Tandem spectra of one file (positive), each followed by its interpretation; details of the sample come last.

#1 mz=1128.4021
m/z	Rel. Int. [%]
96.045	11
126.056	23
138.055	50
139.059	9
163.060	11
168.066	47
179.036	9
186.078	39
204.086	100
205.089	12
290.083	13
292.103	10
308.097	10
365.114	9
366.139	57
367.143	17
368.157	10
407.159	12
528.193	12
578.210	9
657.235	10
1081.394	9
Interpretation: Fragments with one fitting formula: 168.066 C8H10NO3+, 138.055 C7H8NO2+, 96.045 C5H6NO+. No formula scored well. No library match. Observed at 15 s.

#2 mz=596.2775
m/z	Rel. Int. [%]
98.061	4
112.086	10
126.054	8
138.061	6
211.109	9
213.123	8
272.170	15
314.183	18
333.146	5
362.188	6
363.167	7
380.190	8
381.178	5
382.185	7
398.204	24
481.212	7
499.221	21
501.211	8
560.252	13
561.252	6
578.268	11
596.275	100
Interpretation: Neutral losses: H2O to 578.268, C12H20O10 to 272.170. No formula scored well. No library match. Observed at 24 s.

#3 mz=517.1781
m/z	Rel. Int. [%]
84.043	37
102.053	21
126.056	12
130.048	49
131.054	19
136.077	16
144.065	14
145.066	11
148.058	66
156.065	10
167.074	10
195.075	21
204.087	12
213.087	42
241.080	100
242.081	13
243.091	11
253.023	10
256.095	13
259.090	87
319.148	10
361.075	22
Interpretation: Ion formula probably C20H29N4O12+. Observed at 33 s.
Peak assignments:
  361.075 C14H17O11+
  319.148 C13H23N2O7+
  256.095 C15H14NO3+
  243.091 C17H11N2+
  241.080 C10H13N2O5+
  213.087 C9H13N2O4+
  204.087 C8H14NO5+
  195.075 C9H11N2O3+
  156.065 C7H10NO3+
  144.065 C6H10NO3+

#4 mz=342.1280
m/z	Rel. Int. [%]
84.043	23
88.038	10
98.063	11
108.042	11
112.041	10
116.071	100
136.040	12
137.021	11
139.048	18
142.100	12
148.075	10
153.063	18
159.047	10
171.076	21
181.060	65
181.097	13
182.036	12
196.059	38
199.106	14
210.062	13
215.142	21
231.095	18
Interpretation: Ion formula probably C14H20N3O7+. A better scan would help confirm this. Observed at 43 s.
Peak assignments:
  210.062 C9H10N2O4+•
  199.106 C9H15N2O3+
  196.059 C9H10NO4+
  181.097 C9H13N2O2+
  181.060 C8H9N2O3+
  171.076 C7H11N2O3+
  148.075 C9H10NO+
  137.021 C5H3N3O2+•

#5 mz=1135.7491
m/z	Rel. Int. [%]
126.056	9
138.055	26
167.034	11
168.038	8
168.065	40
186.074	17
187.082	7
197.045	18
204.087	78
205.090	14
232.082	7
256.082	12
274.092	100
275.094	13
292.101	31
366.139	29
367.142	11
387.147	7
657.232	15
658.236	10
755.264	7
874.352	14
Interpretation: Fragments with one fitting formula: 168.065 C8H10NO3+, 138.055 C7H8NO2+. No formula scored well. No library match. Observed at 61 s.

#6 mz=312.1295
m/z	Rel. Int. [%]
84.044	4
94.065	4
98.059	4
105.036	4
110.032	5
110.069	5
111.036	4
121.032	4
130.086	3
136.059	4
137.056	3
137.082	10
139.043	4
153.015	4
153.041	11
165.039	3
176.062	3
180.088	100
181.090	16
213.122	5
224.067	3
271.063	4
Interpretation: Tentatively N2,N2-Dimethylguanosine, CN(C)c1nc2c(ncn2C2OC(CO)C(O)C2O)c(=O)[nH]1 (C12H17N5O5, [M+H]+). Observed at 62 s.
Chance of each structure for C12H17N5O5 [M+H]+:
  N2,N2-Dimethylguanosine, CN(C)c1nc2c(ncn2C2OC(CO)C(O)C2O)c(=O)[nH]1 58%
  other 42%
Peak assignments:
  213.122 C10H17N2O3+
  180.088 C7H10N5O+
  153.041 C5H5N4O2+
  137.082 C6H9N4+
  94.065 C6H8N+
  84.044 C4H6NO+

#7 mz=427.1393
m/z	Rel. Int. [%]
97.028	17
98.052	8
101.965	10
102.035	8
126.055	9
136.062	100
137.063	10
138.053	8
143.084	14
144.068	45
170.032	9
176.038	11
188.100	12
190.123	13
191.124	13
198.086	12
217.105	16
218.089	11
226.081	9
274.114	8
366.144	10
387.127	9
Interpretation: Ion formula probably C16H23N6O6S+. Observed at 80 s.
Chance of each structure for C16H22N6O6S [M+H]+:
  CC(=O)NC(CCSCC1OC(n2cnc3c(N)ncnc32)C(O)C1O)C(=O)O (in silico) 11%
  other 89%
Peak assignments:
  366.144 C15H22N6O3S+•
  274.114 C9H16N5O5+
  226.081 C9H12N3O4+
  217.105 C10H17O5+
  198.086 C8H12N3O3+
  190.123 C12H16NO+
  144.068 C9H8N2+•
  136.062 C5H6N5+
  126.055 C6H8NO2+
  101.965 C2NO2S+
  97.028 C5H5O2+

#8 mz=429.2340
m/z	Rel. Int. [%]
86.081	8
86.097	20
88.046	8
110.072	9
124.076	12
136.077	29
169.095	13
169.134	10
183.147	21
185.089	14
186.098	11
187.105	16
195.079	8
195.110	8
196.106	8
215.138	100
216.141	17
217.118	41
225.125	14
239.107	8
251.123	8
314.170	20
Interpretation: Fragments with one fitting formula: 169.134 C9H17N2O+, 124.076 C7H10NO+. No formula scored well. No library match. Observed at 102 s.

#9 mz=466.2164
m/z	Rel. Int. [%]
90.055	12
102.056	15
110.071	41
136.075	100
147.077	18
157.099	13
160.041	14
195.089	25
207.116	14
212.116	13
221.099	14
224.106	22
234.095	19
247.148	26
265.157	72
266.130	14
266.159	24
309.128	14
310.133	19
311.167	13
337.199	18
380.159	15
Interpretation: Fragments with one fitting formula: 110.071 C5H8N3+, 90.055 C3H8NO2+. Often a marker: 110.071 (histidine immonium); isomers are possible. No formula scored well. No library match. Observed at 104 s.

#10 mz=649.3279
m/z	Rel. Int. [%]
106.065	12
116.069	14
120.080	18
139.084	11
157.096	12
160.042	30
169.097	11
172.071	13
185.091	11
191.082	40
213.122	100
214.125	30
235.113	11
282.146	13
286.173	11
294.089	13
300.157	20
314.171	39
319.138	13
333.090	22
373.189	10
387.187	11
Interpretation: Fragments with one fitting formula: 172.071 C6H10N3O3+, 120.080 C8H10N+, 106.065 C7H8N+. Often a marker: 120.080 (phenylalanine immonium); isomers are possible. No formula scored well. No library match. Observed at 117 s.

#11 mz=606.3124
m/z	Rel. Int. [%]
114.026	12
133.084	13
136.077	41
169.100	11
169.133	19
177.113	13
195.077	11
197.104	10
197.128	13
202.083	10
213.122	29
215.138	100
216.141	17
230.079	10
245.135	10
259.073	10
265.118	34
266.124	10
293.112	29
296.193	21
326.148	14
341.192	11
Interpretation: Ion C29H44N5O9+, likely [M+H]+ of C29H43N5O9; structure open. A better scan would help confirm this. Observed at 118 s.
Chance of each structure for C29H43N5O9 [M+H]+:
  CC(C)C(NC(=O)C1CCCN1C(=O)C(NC(=O)C(CCC(=O)O)NC(=O)C(N)Cc1ccc(O)cc1)C(C)C)C(=O)O (in silico) 16%
  other 84%
Peak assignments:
  341.192 C13H29N2O8+
  326.148 C18H20N3O3+
  296.193 C10H26N5O5+
  293.112 C14H17N2O5+
  265.118 C13H17N2O4+
  230.079 C13H12NO3+
  215.138 C10H19N2O3+
  213.122 C10H17N2O3+
  197.128 C10H17N2O2+
  197.104 C10H15NO3+•
  195.077 C12H9N3+•
  177.113 C9H13N4+
  169.133 C9H17N2O+
  169.100 C13H13+

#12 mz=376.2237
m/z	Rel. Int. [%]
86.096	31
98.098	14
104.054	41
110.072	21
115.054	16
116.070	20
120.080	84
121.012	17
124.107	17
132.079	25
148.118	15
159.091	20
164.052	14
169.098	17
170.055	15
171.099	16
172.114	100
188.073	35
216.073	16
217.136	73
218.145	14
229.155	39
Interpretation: Ion formula probably C20H30N3O4+. A better scan would help confirm this. Observed at 124 s.

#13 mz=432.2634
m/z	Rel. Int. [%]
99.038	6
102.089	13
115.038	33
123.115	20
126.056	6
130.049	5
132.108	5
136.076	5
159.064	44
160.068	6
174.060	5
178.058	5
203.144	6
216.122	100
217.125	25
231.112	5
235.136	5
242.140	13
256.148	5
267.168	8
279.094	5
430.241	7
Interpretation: Fragments with one fitting formula: 136.076 C8H10NO+, 130.049 C5H8NO3+, 115.038 C5H7O3+. No formula scored well. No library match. Observed at 125 s.

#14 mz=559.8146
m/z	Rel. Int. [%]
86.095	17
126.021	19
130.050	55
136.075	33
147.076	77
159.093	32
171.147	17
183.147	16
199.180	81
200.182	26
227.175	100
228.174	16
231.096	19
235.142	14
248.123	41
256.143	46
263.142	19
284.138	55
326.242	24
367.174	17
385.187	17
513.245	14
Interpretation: Fragments with one fitting formula: 147.076 C5H11N2O3+, 130.050 C5H8NO3+. No formula scored well. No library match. Observed at 132 s.

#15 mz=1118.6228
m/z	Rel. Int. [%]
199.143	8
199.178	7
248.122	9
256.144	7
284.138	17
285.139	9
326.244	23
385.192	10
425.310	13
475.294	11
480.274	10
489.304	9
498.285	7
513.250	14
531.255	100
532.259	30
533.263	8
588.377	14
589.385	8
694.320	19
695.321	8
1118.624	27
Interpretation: Ion formula probably C56H84N11O13+. Some main peaks are unassigned, so the spectrum may be mixed. Observed at 133 s.

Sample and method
Species: Mus musculus
Mass spectrometer: impact
Genotype: ApoE knockout
Material: feces
Dataset: ApoE-Knockout Mice Hypoxia Antibiotics
